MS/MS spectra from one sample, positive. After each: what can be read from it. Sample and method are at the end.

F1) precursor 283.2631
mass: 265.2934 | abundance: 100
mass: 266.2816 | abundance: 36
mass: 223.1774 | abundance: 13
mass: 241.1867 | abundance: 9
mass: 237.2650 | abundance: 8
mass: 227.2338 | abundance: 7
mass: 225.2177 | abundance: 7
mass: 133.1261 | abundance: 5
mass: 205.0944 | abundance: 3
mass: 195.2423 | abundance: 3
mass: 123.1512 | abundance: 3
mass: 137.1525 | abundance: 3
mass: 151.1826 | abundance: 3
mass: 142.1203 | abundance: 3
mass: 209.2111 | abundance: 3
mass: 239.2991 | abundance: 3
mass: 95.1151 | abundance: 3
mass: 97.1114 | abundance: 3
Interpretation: Tentative composition C18H35O2+. It comes off at 2206 s.

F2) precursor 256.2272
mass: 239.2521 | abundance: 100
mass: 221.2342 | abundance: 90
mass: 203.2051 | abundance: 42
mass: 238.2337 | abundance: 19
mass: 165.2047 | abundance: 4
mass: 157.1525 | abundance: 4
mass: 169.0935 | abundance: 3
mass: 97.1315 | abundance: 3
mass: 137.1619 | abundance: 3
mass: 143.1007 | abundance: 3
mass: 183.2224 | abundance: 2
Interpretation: Tentative composition C15H30NO2+. Much of the strong signal is not assigned to this ion. It comes off at 2260 s.

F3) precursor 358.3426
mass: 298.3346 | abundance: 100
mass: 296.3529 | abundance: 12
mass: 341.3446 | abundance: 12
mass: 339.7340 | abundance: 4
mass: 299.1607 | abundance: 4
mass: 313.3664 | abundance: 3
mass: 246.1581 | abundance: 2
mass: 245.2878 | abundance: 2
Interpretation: Candidate ion formulas, none certain: C20H44N3O2+ 0.10. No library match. It comes off at 2277 s.

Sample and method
Species: Homo sapiens
MS platform: LTQ Orbitrap Velos
Treatment: icMERS-CoV infection
Material: primary lung fibroblasts
Method: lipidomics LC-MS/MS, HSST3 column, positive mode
Time: 12 h
Title: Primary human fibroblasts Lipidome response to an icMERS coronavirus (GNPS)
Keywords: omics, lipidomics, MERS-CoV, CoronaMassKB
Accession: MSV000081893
